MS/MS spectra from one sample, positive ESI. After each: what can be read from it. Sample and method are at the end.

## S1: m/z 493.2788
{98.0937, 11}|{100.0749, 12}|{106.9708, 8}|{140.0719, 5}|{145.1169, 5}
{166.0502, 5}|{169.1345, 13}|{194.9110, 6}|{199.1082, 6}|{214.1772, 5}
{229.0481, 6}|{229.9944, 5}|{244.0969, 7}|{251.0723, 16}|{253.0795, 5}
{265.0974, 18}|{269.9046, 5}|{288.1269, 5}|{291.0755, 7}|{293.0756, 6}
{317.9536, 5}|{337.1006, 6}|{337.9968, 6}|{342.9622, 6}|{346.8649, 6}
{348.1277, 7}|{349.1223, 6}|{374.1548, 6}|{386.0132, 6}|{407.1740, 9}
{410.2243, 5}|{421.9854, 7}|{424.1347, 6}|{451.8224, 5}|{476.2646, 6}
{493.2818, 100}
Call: Best ion formula, uncertain: C28H37N4O4+. This scan alone may not settle the call. RT = 141 s

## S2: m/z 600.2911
{80.9435, 2}|{101.0619, 3}|{119.0494, 3} = C8H7O+|{145.0435, 2}|{147.0436, 19} = C9H7O2+
{176.0196, 2} = C5H6NO6+|{177.0576, 3}|{199.1071, 2} = C9H15N2O3+|{203.1166, 4} = C12H15N2O+|{204.1025, 8} = C12H14NO2+
{274.1873, 6}|{337.0099, 2}|{356.9742, 3}|{376.0706, 3}|{380.1740, 2}
{394.6771, 2}|{404.0602, 2}|{425.0053, 2}|{438.2478, 3}|{439.2612, 2} = C26H35N2O4+
{454.2634, 9}|{455.2594, 3}|{456.8798, 3}|{457.1768, 2}|{474.0087, 2}
{490.2784, 3}|{518.2343, 2}|{540.0613, 2}|{542.4221, 2}|{546.8387, 3}
{556.2073, 2}|{560.2862, 2} = C30H42NO9+|{572.7463, 2}|{586.7802, 2}|{593.2741, 3}
{600.2911, 100} = C31H42N3O9+ precursor
Call: Best ion formula, uncertain: C31H42N3O9+. This scan alone may not settle the call. RT = 143 s

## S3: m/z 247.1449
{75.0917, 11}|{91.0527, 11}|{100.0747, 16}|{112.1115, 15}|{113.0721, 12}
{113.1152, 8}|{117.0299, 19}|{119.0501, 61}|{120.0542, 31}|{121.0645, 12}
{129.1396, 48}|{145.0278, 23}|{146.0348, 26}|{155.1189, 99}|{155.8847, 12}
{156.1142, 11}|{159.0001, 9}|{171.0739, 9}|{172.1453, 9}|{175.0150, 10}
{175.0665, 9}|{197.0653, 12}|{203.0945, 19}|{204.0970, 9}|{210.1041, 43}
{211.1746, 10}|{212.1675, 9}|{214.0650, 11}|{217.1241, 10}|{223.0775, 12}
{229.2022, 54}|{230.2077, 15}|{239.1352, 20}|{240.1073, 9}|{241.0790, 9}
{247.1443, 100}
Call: Best ion formula, uncertain: C14H19N2O2+. This scan alone may not settle the call. RT = 147 s

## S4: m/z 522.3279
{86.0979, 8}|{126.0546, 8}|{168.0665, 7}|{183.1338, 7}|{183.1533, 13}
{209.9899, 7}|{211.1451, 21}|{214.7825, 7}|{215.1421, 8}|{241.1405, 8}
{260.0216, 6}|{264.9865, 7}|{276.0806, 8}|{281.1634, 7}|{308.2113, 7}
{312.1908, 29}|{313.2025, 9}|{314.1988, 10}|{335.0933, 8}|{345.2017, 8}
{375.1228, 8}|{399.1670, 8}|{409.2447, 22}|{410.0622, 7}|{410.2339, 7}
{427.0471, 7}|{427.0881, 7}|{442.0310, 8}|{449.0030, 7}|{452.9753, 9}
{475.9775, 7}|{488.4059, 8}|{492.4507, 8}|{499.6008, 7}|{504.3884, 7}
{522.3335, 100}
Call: The ion is C26H44N5O6+. This scan alone may not settle the call. RT = 147 s

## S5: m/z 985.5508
{169.1214, 5}|{204.0838, 6}|{212.1778, 4}|{229.0820, 5}|{265.0893, 17} = C6H13N6O6+
{266.0855, 6}|{290.7812, 7}|{309.0795, 6}|{347.9957, 5}|{420.2030, 5}
{450.2421, 6}|{464.2545, 5}|{473.0924, 5}|{476.4169, 5} = C24H54N5O4+|{481.1232, 4}
{485.1989, 5}|{493.2813, 100}|{494.2851, 64}|{495.2822, 6}|{495.7355, 5}
{496.3146, 5}|{547.9755, 6}|{558.5876, 5}|{565.4153, 4}|{597.5643, 6}
{624.6367, 5}|{645.0372, 6}|{694.7388, 5}|{696.5055, 5}|{804.4247, 5}
{805.1967, 5}|{823.2441, 5}|{873.4974, 6}|{881.4106, 5}|{900.7651, 5}
{968.0359, 5}
Call: C56H73N8O8+; most likely C28H36N4O4 as [2M+H]+. No structure assigned. This ion alone may not settle the call. RT = 150 s

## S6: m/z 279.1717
{83.0833, 9}|{86.0964, 27} = C5H12N+|{97.0992, 6}|{120.0804, 100} = C8H10N+|{121.0798, 6}
{135.1146, 7}|{144.8908, 8}|{149.0253, 5}|{150.1391, 9}|{159.0023, 11}
{162.0531, 5}|{171.9290, 7}|{185.9290, 6}|{187.1642, 5}|{190.0473, 13}
{196.9844, 8}|{205.1581, 8} = C14H21O+|{209.0552, 4}|{219.0193, 5}|{220.0567, 5}
{222.9961, 7}|{230.0754, 7}|{231.8855, 4}|{236.9471, 6}|{241.7353, 8}
{250.9666, 5}|{266.0395, 6}
Call: Tentatively Phenylalanylisoleucine, CCC(C)C(NC(=O)C(N)Cc1ccccc1)C(=O)O or a related isomer (C15H22N2O3, [M+H]+). Likely class: Carboxylic acids and derivatives. RT = 151 s

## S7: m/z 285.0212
{92.0493, 12} = C6H6N+ (*c1ccc(N)cc1)|{94.0658, 2}|{95.0804, 3}|{107.0655, 2}|{108.0438, 19} = C6H6NO+
{109.0475, 6}|{126.9731, 3}|{132.0143, 2}|{147.0369, 2}|{150.0556, 3}
{156.0113, 100} = C6H6NO2S+ (*S(=O)(=O)c1ccc(N)cc1)|{157.0177, 5} = C4H5N4OS+|{158.0060, 2}|{158.9964, 3}|{163.1524, 2}
{181.1164, 2}|{186.8973, 2}|{191.0285, 2}|{195.0208, 3}|{220.2011, 2}
{222.1637, 3}|{223.0182, 3}|{224.9755, 2}|{225.0206, 2}|{227.0714, 3}
{229.2018, 3}|{230.1143, 2}|{234.9454, 3}|{241.1630, 3}|{246.9280, 4}
{250.2283, 3}|{263.0166, 3}|{263.0712, 3}|{263.0900, 3}|{277.1082, 2}
{285.0186, 45} = C10H10ClN4O2S+ precursor
Call: [M+H]+ of C10H9ClN4O2S, probably Sulfachloropyridazine, Nc1ccc(S(=O)(=O)Nc2ccc(Cl)nn2)cc1. Likely class: Benzene and substituted derivatives. RT = 151 s.
Ranked candidates for C10H9ClN4O2S [M+H]+: Sulfachloropyridazine, Nc1ccc(S(=O)(=O)Nc2ccc(Cl)nn2)cc1: 86%; Sulfaclozine, Nc1ccc(S(=O)(=O)Nc2cncc(Cl)n2)cc1: 4%; none of these: 10%

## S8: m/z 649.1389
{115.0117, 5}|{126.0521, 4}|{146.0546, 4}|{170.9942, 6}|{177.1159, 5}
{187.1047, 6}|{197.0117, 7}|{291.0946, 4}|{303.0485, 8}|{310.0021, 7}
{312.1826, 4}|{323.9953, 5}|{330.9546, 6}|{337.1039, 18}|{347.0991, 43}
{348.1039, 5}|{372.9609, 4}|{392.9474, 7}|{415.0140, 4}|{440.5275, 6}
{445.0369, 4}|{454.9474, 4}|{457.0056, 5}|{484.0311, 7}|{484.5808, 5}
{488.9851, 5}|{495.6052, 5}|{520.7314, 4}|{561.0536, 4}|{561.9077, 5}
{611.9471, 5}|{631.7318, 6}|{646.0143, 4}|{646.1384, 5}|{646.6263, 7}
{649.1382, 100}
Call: The ion is C27H30NaO17+. RT = 152 s

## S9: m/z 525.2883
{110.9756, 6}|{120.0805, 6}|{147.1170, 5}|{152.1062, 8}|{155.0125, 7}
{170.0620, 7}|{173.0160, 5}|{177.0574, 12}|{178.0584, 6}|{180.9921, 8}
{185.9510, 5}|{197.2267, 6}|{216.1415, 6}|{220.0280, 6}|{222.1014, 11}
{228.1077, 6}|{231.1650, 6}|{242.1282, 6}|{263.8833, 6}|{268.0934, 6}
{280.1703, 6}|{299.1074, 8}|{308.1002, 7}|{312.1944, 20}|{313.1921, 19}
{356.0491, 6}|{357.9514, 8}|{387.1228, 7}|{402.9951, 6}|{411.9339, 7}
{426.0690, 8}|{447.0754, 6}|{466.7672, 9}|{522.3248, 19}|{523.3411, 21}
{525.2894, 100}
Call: Small ions: 147.1170 C11H15+, 120.0805 C8H10N+. Commonly read as 120.0805 (phenylalanine immonium), though other structures fit. RT = 159 s

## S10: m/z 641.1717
{91.0361, 10}|{145.0518, 11}|{146.0517, 5}|{147.1184, 5}|{163.0613, 10} = C6H11O5+
{177.0256, 5}|{222.9792, 5}|{263.1359, 5}|{273.1196, 7} = C9H21O9+|{302.0513, 5}
{305.1653, 6}|{315.1629, 5}|{316.9977, 7} = C7H9O14+|{317.0648, 100} = C16H13O7+|{317.1733, 5} = C19H25O4+
{318.0716, 23}|{320.9241, 6}|{327.3889, 6}|{328.9516, 6}|{333.0564, 6}
{353.1993, 5}|{356.9987, 5}|{359.2522, 5}|{364.1964, 5}|{383.0525, 5}
{454.0766, 5}|{459.5540, 6}|{477.1935, 5}|{479.1184, 8} = C22H23O12+|{515.4362, 5}
{537.9451, 5}|{559.1233, 5}|{577.1075, 5}|{588.0843, 5}|{616.7026, 5}
{617.0272, 6}
Call: Likely Isorhamnetin-3,7-di-O-glucoside, COc1cc(-c2oc3cc(OC4OC(CO)C(O)C(O)C4O)cc(O)c3c(=O)c2OC2OC(CO)C(O)C(O)C2O)ccc1O or a close isomer (C28H32O17, [M+H]+). Likely class: Flavonoids. RT = 165 s

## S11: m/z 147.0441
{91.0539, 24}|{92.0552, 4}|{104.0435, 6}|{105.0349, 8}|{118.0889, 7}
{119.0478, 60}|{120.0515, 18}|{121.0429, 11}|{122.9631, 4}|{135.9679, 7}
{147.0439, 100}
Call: Best ion formula, uncertain: C9H7O2+. This scan alone may not settle the call. RT = 168 s

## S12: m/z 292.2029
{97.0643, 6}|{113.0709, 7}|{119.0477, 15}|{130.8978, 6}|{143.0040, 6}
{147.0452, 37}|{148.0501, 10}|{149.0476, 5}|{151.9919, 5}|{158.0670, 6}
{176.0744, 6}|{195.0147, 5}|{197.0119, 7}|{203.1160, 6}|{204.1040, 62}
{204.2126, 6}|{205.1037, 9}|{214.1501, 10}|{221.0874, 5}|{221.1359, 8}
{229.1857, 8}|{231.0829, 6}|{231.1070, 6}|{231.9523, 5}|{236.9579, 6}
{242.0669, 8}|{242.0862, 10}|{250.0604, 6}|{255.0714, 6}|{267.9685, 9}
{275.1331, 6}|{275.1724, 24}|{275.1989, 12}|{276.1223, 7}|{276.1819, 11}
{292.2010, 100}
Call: Best ion formula, uncertain: C16H26N3O2+. May be an in-source fragment. RT = 169 s

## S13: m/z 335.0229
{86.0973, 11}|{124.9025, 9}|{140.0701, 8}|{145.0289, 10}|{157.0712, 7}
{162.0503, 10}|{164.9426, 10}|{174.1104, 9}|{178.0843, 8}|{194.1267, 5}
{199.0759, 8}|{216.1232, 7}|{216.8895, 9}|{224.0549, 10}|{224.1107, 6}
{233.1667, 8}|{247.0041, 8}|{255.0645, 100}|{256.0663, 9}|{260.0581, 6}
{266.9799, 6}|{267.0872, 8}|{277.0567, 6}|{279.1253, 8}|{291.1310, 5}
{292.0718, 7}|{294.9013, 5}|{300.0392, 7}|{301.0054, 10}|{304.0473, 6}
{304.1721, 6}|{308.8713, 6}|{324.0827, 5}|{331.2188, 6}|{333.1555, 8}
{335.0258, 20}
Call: Losses from the precursor: SO3 to 255.0645. Small ions: 86.0973 C5H12N+. RT = 170 s

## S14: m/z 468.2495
{75.0892, 1}|{117.0359, 2}|{119.0477, 3}|{134.9795, 1}|{135.0507, 1}
{136.9296, 1}|{145.0284, 12} = C9H5O2+|{147.0443, 14} = C9H7O2+|{149.0564, 1} = C4H9N2O4+|{170.0179, 1}
{177.0543, 33} = C10H9O3+|{178.0550, 3}|{194.9307, 1}|{203.1234, 1}|{204.1027, 15} = C12H14NO2+
{205.1072, 1}|{206.1177, 2} = C12H16NO2+|{219.0885, 1}|{221.1290, 2} = C12H17N2O2+|{234.1128, 7} = C13H16NO3+
{235.1182, 2}|{249.1265, 1}|{274.1943, 3}|{275.1789, 6} = C21H23+|{276.1828, 2}
{292.2023, 16} = C16H26N3O2+|{293.2101, 6} = C18H29O3+|{304.2000, 2}|{305.1876, 4} = C17H25N2O3+|{322.1687, 1}
{322.2177, 12} = C22H28NO+|{323.2173, 3}|{451.2170, 2}|{452.2288, 1}|{465.1972, 1}
{468.2499, 100} = C26H34N3O5+ precursor
Call: Tentatively COc1cc(C=CC(=O)NCCCCN(CCCN)C(=O)C=Cc2ccc(O)cc2)ccc1O or a related isomer (C26H33N3O5, [M+H]+). Likely class: Cinnamic acids and derivatives. RT = 170 s.
Ranked candidates for C26H33N3O5 [M+H]+: COc1cc(C=CC(=O)NCCCCN(CCCN)C(=O)C=Cc2ccc(O)cc2)ccc1O: 12%; COc1cc(C=CC(=O)NCCCCNCCCNC(=O)C=Cc2ccc(O)cc2)ccc1O: 11%; COc1cc(C=CC(=O)N(CCCCN)CCCNC(=O)C=Cc2ccc(O)cc2)ccc1O: 10%; COc1cc(C=CC(=O)NCCCNCCCCNC(=O)C=Cc2ccc(O)cc2)ccc1O: 5%; none of these: 62%

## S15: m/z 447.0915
{82.0636, 8}|{120.0848, 8}|{127.0878, 8}|{134.0656, 9}|{136.9926, 8}
{147.0408, 8}|{156.0837, 13}|{159.0377, 8}|{169.0194, 10}|{176.9359, 8}
{177.1092, 8}|{177.1310, 8}|{182.0538, 9}|{194.0438, 15}|{195.0249, 7}
{202.1137, 8}|{215.0817, 11}|{215.1236, 8}|{236.9627, 7}|{242.0600, 9}
{247.1415, 10}|{269.0643, 9} = C12H13O7+|{271.0596, 100} = C15H11O5+|{272.0739, 23}|{291.1801, 7}
{321.9376, 8}|{323.0024, 7} = C13H7O10+|{329.0378, 9}|{357.1606, 17}|{360.2610, 9}
{389.1238, 10}|{391.7217, 9}|{399.0889, 8}|{413.0429, 10}|{443.0655, 8}
{447.0943, 25} = C21H19O11+ precursor
Call: C21H19O11+; most likely C21H18O11 as [M+H]+. No structure assigned. This scan alone may not settle the call. RT = 170 s.
Ranked candidates for C21H18O11 [M+H]+: O=C(O)C1OC(Oc2cc(O)c3c(=O)c(-c4ccc(O)cc4)coc3c2)C(O)C(O)C1O: 13%; none of these: 87%

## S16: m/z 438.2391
{119.0396, 5}|{129.1358, 5}|{147.0444, 74} = C9H7O2+ coumaroyl acylium|{151.0516, 5}|{152.0187, 7}
{172.1467, 5}|{182.1016, 4}|{184.1019, 5}|{196.0453, 7}|{204.1017, 71} = C12H14NO2+ (*CCCNC(=O)C=Cc1ccc(O)cc1)
{205.1083, 8}|{214.0658, 5}|{218.1180, 17} = C13H16NO2+ (*CCCCNC(=O)C=Cc1ccc(O)cc1)|{221.1274, 4} = C12H17N2O2+ (*NCCCNC(=O)C=Cc1ccc(O)cc1)|{227.1240, 5}
{233.1241, 4}|{237.9956, 5}|{255.0398, 4} = C13H7N2O4+|{271.0557, 5}|{275.1772, 7} = C16H23N2O2+
{276.1805, 4}|{285.1251, 5} = C16H17N2O3+|{292.1515, 4}|{292.2059, 34} = C21H26N+|{293.2089, 11}
{311.1761, 6} = C19H23N2O2+|{344.9842, 4}|{353.1056, 8}|{417.1313, 5}|{419.2206, 4}
{421.2104, 15} = C25H29N2O4+|{421.7101, 5}|{422.2168, 6}|{426.8305, 6}|{435.7274, 4}
{438.2392, 100} = C25H32N3O4+ precursor
Call: [M+H]+ of C25H31N3O4, probably Dicoumaroyl Spermidine, O=C(C=Cc1ccc(O)cc1)NCCCCNCCCNC(=O)C=Cc1ccc(O)cc1. RT = 172 s.
Ranked candidates for C25H31N3O4 [M+H]+: Dicoumaroyl Spermidine, O=C(C=Cc1ccc(O)cc1)NCCCCNCCCNC(=O)C=Cc1ccc(O)cc1: 72%; O=C1CC(c2ccc(O)cc2)NCCCN(C(=O)C=Cc2ccc(O)cc2)CCCCN1: 7%; none of these: 21%

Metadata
Organism or sample type: Homo sapiens
MS platform: impact
Material: feces
Time: day 12
Extract: ethanol-water (9:1)
Clinical group: healthy
Method: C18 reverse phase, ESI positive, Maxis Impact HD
Title: Malawi Legume Study
